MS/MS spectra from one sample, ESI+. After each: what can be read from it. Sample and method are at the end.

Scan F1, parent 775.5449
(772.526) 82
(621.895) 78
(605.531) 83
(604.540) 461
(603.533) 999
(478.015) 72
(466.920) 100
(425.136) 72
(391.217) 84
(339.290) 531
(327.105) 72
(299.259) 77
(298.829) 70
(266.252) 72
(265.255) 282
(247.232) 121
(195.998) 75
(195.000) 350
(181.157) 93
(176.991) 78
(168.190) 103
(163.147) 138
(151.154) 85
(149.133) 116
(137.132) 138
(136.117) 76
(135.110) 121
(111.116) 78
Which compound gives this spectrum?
Fragments: 339.290 C21H39O3+, 265.255 C18H33O+, 137.132 C10H17+. Best ion formula, uncertain: C42H80O10P+. It comes off at 6.3 min.

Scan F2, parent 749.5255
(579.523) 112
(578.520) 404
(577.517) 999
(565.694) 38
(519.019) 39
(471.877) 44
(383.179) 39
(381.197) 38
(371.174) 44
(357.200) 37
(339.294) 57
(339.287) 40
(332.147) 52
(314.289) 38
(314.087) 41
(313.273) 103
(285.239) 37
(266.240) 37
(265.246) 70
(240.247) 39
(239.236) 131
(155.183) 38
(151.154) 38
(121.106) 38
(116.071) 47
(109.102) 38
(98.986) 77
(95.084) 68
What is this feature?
Assigned ions: 313.273 C19H37O3+, 239.236 C16H31O+. Best ion formula, uncertain: C40H78O10P+. It comes off at 2.3 min.

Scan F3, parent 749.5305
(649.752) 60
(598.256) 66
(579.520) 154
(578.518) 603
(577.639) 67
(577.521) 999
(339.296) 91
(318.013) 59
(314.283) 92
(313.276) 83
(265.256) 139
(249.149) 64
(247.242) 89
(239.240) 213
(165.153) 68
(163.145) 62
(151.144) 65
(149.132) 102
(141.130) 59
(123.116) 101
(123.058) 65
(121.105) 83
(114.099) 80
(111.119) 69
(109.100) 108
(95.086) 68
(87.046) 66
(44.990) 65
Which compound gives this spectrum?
Likely formula C40H77O10P ([M+H]+, ion C40H78O10P+). Likely class: Glycerophospholipids. Estimated probability 0.91. It comes off at 3.5 min.

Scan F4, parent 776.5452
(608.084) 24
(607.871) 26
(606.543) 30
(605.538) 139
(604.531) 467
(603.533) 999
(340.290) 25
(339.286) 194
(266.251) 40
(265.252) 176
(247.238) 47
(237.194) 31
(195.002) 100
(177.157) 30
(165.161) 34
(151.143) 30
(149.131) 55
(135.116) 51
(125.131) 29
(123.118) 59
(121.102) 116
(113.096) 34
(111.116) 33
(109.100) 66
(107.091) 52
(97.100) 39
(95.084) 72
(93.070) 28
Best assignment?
Small ions: 123.118 C9H15+, 121.102 C9H13+. Formula: undetermined. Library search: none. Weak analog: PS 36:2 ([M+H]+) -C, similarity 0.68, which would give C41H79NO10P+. It comes off at 7.1 min.

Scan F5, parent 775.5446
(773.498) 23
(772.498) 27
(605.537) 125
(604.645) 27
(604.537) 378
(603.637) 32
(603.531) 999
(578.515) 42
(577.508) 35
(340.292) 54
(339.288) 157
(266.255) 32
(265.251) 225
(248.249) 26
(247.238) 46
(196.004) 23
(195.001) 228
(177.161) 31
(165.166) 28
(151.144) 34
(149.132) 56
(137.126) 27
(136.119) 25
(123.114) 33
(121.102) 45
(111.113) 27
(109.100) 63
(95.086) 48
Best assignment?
Best ion formula, uncertain: C42H80O10P+. It comes off at 6.8 min.

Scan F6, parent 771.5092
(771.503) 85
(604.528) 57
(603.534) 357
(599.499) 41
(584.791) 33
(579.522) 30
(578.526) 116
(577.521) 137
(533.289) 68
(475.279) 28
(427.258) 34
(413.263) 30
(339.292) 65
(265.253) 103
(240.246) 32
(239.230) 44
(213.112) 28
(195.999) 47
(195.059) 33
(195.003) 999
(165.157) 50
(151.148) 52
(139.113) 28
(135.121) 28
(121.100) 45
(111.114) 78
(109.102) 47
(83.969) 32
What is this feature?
Assigned ions: 339.292 C21H39O3+, 195.003 C3H9NaO6P+, 151.148 C11H19+, 109.102 C8H13+. Likely formula C40H77O10P ([M+Na]+, ion C40H77NaO10P+). Likely class: Glycerophospholipids. Estimated probability 0.91. It comes off at 11.0 min.

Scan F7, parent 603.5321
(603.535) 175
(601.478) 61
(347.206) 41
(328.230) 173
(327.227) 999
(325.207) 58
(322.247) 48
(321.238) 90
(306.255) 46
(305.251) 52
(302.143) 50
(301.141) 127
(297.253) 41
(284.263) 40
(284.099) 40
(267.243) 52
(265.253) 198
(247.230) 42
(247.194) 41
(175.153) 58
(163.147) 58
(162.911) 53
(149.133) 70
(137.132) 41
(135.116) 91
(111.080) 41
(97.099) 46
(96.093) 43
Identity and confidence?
Best ion formula, uncertain: C39H71O4+. A better scan would help confirm this. Much of the strong signal is not assigned to this ion. It comes off at 14.7 min.

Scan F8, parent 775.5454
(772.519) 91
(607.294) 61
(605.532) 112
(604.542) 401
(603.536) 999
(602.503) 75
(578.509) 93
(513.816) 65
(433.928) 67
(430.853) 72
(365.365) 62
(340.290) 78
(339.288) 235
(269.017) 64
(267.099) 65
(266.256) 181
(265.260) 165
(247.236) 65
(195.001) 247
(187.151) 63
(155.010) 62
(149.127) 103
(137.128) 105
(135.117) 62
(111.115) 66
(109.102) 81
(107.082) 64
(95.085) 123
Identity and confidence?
Fragments: 603.536 C39H71O4+, 339.288 C21H39O3+, 95.085 C7H11+. Best ion formula, uncertain: C42H80O10P+. It comes off at 11.6 min.

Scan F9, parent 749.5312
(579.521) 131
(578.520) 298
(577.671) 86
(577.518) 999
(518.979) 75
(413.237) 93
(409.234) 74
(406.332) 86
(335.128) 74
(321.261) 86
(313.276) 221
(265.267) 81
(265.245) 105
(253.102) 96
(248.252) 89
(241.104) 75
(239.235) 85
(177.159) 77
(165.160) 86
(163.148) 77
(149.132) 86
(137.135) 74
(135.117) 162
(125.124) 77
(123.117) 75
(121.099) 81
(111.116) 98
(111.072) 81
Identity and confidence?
Best ion formula, uncertain: C40H78O10P+. It comes off at 7.6 min.

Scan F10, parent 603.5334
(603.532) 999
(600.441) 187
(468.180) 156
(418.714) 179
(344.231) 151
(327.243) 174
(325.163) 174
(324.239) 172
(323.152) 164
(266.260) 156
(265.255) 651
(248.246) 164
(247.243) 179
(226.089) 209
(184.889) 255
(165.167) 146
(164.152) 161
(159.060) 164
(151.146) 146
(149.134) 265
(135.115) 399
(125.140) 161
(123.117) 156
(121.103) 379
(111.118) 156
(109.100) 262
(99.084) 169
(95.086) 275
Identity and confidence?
The ion is C39H71O4+. Much of the strong signal is not assigned to this ion. It comes off at 3.2 min.

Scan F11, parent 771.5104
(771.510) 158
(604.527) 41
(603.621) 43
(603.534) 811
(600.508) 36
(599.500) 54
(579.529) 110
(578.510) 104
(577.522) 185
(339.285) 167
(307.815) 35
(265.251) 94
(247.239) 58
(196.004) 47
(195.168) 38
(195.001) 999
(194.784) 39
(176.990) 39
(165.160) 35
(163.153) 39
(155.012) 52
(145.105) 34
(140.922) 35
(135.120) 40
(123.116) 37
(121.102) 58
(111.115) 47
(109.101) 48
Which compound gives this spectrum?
Likely formula C40H77O10P ([M+Na]+, ion C40H77NaO10P+). Likely class: Glycerophospholipids. Estimated probability 0.92. It comes off at 6.9 min.

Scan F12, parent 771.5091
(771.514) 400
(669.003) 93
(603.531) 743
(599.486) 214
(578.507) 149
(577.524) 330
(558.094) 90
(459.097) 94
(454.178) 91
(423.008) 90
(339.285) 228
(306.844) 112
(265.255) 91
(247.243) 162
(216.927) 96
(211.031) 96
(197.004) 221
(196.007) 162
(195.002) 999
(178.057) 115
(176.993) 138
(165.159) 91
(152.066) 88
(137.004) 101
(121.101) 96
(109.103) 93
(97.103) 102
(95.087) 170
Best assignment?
Fragments: 577.524 C37H69O4+, 247.243 C18H31+, 95.087 C7H11+. Best ion formula, uncertain: C40H77NaO10P+. Estimated probability 0.57. It comes off at 14.4 min.

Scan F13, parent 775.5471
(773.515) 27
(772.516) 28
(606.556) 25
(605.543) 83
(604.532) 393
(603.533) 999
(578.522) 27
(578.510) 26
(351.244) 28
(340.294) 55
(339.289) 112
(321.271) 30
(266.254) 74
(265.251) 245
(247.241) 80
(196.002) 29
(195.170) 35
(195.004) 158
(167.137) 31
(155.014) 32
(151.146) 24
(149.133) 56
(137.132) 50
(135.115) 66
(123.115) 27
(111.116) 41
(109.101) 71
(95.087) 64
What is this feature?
Small ions: 95.087 C7H11+. Formula: undetermined. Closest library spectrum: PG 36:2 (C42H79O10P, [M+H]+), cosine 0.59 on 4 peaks; too weak to name it. It comes off at 11.0 min.

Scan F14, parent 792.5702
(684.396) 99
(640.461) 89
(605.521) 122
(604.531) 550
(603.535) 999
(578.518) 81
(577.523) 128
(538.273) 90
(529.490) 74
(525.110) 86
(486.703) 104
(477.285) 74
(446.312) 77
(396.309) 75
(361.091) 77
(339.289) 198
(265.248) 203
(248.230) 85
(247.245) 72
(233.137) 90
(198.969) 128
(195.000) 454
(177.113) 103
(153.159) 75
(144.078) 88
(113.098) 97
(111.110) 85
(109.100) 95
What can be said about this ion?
Assigned ions: 604.531 C38H70NO4+, 603.535 C39H71O4+, 339.289 C21H39O3+. Best ion formula, uncertain: C42H83NO10P+. Likely class: Glycerophospholipids. Estimated probability 0.81. It comes off at 3.1 min.

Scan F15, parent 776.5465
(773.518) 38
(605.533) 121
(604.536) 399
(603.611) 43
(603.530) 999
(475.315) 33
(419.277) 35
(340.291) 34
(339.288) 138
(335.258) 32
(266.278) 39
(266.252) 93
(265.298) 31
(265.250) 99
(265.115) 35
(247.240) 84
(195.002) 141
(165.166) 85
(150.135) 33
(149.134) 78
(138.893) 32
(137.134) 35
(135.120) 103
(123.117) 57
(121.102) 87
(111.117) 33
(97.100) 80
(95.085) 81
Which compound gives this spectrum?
Small ions: 165.166 C12H21+, 121.102 C9H13+, 97.100 C7H13+. Formula: undetermined. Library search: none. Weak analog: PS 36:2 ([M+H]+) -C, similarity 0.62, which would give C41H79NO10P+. It comes off at 14.9 min.

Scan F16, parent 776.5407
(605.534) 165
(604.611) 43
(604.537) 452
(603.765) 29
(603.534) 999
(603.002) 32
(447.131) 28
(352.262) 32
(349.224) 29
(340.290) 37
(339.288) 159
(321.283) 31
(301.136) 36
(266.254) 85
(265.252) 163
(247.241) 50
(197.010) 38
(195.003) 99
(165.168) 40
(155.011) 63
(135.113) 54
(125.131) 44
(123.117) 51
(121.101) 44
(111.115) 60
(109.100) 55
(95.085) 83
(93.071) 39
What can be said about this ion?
Small ions: 111.115 C8H15+. Formula: undetermined. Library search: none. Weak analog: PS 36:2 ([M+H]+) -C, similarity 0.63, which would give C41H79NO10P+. It comes off at 11.1 min.

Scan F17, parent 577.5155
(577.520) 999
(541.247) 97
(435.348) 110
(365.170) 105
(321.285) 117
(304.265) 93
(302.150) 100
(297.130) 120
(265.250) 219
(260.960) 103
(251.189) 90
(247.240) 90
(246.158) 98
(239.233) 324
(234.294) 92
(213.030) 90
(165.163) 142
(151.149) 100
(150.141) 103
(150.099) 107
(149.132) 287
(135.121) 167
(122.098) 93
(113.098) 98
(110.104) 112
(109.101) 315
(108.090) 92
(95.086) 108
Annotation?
Small ions: 151.149 C11H19+, 122.098 C8H12N+. Formula: undetermined. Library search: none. It comes off at 2.9 min.

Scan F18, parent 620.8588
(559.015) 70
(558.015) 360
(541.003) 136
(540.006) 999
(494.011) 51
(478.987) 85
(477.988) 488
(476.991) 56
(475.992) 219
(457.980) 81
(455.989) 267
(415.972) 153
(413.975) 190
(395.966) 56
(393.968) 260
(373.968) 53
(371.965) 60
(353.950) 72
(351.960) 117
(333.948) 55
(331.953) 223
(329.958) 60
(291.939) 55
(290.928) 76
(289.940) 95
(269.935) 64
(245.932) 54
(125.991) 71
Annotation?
Likely inorganic or metal-containing ion. Estimated probability 0.80. It comes off at 7.8 min.

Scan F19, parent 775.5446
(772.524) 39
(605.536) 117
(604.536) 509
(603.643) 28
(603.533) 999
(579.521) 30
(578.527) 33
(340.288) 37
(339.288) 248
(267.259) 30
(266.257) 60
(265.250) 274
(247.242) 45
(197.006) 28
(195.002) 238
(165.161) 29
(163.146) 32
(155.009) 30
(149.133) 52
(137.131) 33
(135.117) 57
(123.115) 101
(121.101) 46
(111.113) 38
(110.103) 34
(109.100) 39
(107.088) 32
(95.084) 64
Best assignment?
Small ions: 149.133 C11H17+. Formula: undetermined. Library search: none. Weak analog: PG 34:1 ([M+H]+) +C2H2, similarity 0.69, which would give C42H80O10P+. It comes off at 2.9 min.

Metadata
Mass spectrometer: maXis
Run type: blank
Study: Cave Bacteria Metabolic Profiling
